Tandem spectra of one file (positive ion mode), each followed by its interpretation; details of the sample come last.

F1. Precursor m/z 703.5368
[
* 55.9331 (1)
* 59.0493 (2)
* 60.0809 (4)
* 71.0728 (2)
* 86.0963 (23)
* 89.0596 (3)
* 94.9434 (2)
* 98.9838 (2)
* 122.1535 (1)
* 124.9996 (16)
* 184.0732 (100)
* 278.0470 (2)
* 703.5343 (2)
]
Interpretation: A weak lead: SM 33:2;O3, C38H75N2O7P, [M+H]+. tR 519 s.
Peak assignments: 60.0809 C3H10N+; 86.0963 C5H12N+; 124.9996 C2H6O4P+; 184.0732 C5H15NO4P+; 703.5343 C38H76N2O7P+ precursor

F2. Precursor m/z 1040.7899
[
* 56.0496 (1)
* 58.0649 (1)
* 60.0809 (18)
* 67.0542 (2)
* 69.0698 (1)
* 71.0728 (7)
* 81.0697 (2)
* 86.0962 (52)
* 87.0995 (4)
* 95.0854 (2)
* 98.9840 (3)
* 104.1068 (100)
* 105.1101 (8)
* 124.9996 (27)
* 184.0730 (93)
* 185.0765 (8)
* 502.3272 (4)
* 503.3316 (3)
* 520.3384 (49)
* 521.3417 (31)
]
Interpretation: By mass alone: 104.1068 C5H14NO+, 86.0962 C5H12N+, 60.0809 C3H10N+. tR 442 s.

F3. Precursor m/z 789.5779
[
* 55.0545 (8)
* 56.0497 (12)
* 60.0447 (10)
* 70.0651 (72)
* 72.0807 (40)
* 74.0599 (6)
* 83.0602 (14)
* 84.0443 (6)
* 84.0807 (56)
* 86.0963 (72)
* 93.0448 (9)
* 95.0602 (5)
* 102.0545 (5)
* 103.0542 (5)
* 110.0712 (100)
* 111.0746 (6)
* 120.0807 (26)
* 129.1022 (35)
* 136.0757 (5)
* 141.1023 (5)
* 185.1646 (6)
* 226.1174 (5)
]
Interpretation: By mass alone: 136.0757 C8H10NO+, 129.1022 C6H13N2O+, 120.0807 C8H10N+, 110.0712 C5H8N3+, 102.0545 C4H8NO2+, 95.0602 C5H7N2+, 93.0448 C5H5N2+, 86.0963 C5H12N+, 84.0807 C5H10N+, 84.0443 C4H6NO+, 83.0602 C4H7N2+, 74.0599 C3H8NO+, 72.0807 C4H10N+, 70.0651 C4H8N+, 60.0447 C2H6NO+, 56.0497 C3H6N+, 55.0545 C4H7+. tR 347 s.

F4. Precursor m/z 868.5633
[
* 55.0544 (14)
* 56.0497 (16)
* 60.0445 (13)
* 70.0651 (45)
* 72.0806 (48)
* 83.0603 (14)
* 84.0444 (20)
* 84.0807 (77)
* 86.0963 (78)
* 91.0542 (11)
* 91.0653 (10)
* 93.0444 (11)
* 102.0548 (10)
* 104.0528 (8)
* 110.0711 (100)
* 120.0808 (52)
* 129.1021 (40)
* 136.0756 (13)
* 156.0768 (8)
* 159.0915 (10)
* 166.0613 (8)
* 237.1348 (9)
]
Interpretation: By mass alone: 159.0915 C10H11N2+, 156.0768 C6H10N3O2+, 136.0756 C8H10NO+, 129.1021 C6H13N2O+, 120.0808 C8H10N+, 110.0711 C5H8N3+, 102.0548 C4H8NO2+, 93.0444 C5H5N2+, 91.0542 C7H7+, 86.0963 C5H12N+, 84.0807 C5H10N+, 84.0444 C4H6NO+, 83.0603 C4H7N2+, 72.0806 C4H10N+, 70.0651 C4H8N+, 60.0445 C2H6NO+, 56.0497 C3H6N+, 55.0544 C4H7+. tR 387 s.

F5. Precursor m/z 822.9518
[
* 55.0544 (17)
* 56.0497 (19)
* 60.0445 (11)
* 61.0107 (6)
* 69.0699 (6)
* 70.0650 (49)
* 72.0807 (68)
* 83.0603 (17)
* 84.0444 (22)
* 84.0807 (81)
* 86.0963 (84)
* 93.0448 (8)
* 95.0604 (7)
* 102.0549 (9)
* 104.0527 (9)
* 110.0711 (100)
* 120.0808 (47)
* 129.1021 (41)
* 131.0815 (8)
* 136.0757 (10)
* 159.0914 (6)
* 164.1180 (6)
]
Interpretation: By mass alone: 164.1180 C9H14N3+, 159.0914 C10H11N2+, 136.0757 C8H10NO+, 131.0815 C5H11N2O2+, 129.1021 C6H13N2O+, 120.0808 C8H10N+, 110.0711 C5H8N3+, 102.0549 C4H8NO2+, 95.0604 C5H7N2+, 93.0448 C5H5N2+, 86.0963 C5H12N+, 84.0807 C5H10N+, 84.0444 C4H6NO+, 83.0603 C4H7N2+, 72.0807 C4H10N+, 70.0650 C4H8N+, 69.0699 C5H9+, 60.0445 C2H6NO+, 56.0497 C3H6N+, 55.0544 C4H7+. tR 362 s.

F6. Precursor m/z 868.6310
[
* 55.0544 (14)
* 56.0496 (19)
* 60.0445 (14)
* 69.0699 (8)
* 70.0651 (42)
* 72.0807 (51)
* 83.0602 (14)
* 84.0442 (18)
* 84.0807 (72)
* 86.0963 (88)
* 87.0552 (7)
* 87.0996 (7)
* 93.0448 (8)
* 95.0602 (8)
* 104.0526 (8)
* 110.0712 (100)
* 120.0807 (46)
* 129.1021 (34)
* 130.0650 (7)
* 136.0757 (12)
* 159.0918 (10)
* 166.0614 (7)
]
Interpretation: By mass alone: 159.0918 C10H11N2+, 136.0757 C8H10NO+, 130.0650 C9H8N+, 129.1021 C6H13N2O+, 120.0807 C8H10N+, 110.0712 C5H8N3+, 95.0602 C5H7N2+, 93.0448 C5H5N2+, 87.0552 C3H7N2O+, 86.0963 C5H12N+, 84.0807 C5H10N+, 84.0442 C4H6NO+, 83.0602 C4H7N2+, 72.0807 C4H10N+, 70.0651 C4H8N+, 69.0699 C5H9+, 60.0445 C2H6NO+, 56.0496 C3H6N+, 55.0544 C4H7+. tR 378 s.

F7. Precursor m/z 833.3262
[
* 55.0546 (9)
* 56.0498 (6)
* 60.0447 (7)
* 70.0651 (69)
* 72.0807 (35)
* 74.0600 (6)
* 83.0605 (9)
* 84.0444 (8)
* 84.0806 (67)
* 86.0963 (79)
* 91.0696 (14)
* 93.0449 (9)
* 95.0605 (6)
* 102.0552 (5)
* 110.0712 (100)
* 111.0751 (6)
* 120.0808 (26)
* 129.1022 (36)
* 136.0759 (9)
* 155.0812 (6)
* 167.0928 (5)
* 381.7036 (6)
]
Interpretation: By mass alone: 155.0812 C7H11N2O2+, 136.0759 C8H10NO+, 129.1022 C6H13N2O+, 120.0808 C8H10N+, 110.0712 C5H8N3+, 95.0605 C5H7N2+, 93.0449 C5H5N2+, 86.0963 C5H12N+, 84.0806 C5H10N+, 84.0444 C4H6NO+, 83.0605 C4H7N2+, 74.0600 C3H8NO+, 72.0807 C4H10N+, 70.0651 C4H8N+, 60.0447 C2H6NO+, 56.0498 C3H6N+, 55.0546 C4H7+. tR 372 s.

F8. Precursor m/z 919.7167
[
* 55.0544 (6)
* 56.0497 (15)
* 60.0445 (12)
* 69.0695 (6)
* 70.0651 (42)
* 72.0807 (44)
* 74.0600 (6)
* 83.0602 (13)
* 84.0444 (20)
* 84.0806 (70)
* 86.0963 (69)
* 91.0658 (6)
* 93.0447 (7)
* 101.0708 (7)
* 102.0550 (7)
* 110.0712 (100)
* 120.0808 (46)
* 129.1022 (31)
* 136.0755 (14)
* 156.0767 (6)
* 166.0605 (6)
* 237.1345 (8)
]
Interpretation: By mass alone: 156.0767 C6H10N3O2+, 136.0755 C8H10NO+, 129.1022 C6H13N2O+, 120.0808 C8H10N+, 110.0712 C5H8N3+, 102.0550 C4H8NO2+, 101.0708 C4H9N2O+, 93.0447 C5H5N2+, 86.0963 C5H12N+, 84.0806 C5H10N+, 84.0444 C4H6NO+, 83.0602 C4H7N2+, 74.0600 C3H8NO+, 72.0807 C4H10N+, 70.0651 C4H8N+, 69.0695 C5H9+, 60.0445 C2H6NO+, 56.0497 C3H6N+, 55.0544 C4H7+. tR 376 s.

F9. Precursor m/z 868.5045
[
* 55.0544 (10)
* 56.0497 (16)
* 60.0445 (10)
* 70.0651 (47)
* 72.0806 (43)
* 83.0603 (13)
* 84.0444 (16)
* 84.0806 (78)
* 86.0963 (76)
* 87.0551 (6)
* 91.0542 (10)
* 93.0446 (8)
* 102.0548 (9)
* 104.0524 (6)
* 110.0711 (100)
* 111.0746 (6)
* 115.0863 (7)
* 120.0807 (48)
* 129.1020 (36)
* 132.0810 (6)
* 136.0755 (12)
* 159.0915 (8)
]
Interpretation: By mass alone: 159.0915 C10H11N2+, 136.0755 C8H10NO+, 132.0810 C9H10N+, 129.1020 C6H13N2O+, 120.0807 C8H10N+, 115.0863 C5H11N2O+, 110.0711 C5H8N3+, 102.0548 C4H8NO2+, 93.0446 C5H5N2+, 91.0542 C7H7+, 87.0551 C3H7N2O+, 86.0963 C5H12N+, 84.0806 C5H10N+, 84.0444 C4H6NO+, 83.0603 C4H7N2+, 72.0806 C4H10N+, 70.0651 C4H8N+, 60.0445 C2H6NO+, 56.0497 C3H6N+, 55.0544 C4H7+. tR 372 s.

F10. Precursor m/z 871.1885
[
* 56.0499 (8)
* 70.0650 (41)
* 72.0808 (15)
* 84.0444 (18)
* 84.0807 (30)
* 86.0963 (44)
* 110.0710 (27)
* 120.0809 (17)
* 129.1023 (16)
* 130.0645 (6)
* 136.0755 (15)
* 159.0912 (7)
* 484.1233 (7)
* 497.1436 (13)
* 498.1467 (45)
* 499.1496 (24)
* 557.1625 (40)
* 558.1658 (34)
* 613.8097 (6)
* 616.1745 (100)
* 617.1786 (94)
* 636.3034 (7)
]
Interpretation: By mass alone: 159.0912 C10H11N2+, 136.0755 C8H10NO+, 130.0645 C9H8N+, 129.1023 C6H13N2O+, 120.0809 C8H10N+, 110.0710 C5H8N3+, 86.0963 C5H12N+, 84.0807 C5H10N+, 84.0444 C4H6NO+, 72.0808 C4H10N+, 70.0650 C4H8N+, 56.0499 C3H6N+. tR 369 s.

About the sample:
Source: Mus musculus
Acquired on: Q Exactive
Sample: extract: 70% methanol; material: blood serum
Data set: BAAT knockout mouse metabolome
MassIVE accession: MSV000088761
